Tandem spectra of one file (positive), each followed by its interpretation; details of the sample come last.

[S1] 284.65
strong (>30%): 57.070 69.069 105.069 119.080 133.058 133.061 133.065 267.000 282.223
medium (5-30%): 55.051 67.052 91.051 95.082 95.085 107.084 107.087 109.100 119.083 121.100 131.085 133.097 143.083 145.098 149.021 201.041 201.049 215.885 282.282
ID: Low-mass fragments fit 57.070 C4H9+. Observed at 29.8 min.

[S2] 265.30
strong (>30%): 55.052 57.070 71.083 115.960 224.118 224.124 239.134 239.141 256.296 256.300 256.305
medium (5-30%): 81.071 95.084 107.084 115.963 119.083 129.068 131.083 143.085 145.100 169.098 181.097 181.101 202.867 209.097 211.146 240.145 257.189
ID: Low-mass fragments fit 57.070 C4H9+. Observed at 29.8 min.

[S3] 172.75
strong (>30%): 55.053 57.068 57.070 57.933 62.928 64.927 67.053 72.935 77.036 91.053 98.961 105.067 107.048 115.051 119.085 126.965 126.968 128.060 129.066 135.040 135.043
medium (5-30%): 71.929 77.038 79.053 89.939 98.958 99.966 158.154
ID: Unassigned. Observed at 29.8 min.

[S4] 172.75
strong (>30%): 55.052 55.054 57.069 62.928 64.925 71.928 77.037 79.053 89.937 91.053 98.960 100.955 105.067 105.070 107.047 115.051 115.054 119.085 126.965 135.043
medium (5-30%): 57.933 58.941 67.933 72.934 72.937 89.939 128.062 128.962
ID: No annotation. Observed at 29.9 min.

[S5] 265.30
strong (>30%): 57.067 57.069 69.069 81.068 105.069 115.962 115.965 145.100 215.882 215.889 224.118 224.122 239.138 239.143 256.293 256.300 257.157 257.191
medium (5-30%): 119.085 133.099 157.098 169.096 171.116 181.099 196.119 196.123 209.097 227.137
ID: Unassigned. Observed at 29.8 min.

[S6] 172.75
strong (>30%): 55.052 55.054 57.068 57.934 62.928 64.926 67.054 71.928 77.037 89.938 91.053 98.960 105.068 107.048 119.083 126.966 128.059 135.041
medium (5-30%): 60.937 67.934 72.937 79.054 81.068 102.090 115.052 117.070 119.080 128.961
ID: Unknown. Observed at 29.9 min.

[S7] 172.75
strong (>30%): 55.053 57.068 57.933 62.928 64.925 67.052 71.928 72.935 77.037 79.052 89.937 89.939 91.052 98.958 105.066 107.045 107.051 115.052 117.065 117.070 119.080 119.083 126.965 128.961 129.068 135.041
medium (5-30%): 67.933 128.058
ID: Not annotated. Observed at 29.9 min.

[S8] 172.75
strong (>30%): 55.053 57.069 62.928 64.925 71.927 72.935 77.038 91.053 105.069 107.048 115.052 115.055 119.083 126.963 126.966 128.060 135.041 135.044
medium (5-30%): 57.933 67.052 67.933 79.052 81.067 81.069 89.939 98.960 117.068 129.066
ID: No annotation. Observed at 29.8 min.

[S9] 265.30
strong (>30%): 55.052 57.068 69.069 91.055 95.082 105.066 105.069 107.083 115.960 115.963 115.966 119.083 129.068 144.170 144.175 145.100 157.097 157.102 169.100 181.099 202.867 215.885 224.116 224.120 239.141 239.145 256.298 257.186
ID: No confident match or formula. Observed at 29.9 min.

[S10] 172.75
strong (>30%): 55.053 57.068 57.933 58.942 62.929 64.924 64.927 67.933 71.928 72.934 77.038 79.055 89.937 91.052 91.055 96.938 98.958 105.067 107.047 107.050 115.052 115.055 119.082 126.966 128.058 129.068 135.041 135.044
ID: Unknown. Observed at 29.8 min.

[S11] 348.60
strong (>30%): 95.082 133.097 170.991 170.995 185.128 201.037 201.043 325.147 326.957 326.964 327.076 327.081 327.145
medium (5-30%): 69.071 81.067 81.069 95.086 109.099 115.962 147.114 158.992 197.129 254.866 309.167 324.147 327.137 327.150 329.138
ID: No annotation. Observed at 29.8 min.

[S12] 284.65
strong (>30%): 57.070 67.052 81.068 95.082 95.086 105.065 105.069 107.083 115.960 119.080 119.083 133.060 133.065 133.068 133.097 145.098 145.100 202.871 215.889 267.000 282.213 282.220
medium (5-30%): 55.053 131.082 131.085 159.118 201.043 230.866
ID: Low-mass fragments fit 57.070 C4H9+. Observed at 29.8 min.

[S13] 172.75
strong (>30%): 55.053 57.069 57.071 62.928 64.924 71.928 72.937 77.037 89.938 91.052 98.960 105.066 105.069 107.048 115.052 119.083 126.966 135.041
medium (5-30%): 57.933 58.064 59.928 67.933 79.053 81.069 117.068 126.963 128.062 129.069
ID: No confident match or formula. Observed at 29.8 min.

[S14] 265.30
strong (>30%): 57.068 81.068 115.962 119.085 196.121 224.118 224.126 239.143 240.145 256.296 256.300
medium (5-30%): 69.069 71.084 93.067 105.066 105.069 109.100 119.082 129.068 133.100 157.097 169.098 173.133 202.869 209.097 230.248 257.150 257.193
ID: No confident match or formula. Observed at 29.8 min.

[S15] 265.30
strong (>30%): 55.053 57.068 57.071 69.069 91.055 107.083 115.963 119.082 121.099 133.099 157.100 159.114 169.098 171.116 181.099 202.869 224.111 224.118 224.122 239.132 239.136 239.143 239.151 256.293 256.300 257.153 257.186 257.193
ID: No annotation. Observed at 29.8 min.

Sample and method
Study organism: Water
Preparation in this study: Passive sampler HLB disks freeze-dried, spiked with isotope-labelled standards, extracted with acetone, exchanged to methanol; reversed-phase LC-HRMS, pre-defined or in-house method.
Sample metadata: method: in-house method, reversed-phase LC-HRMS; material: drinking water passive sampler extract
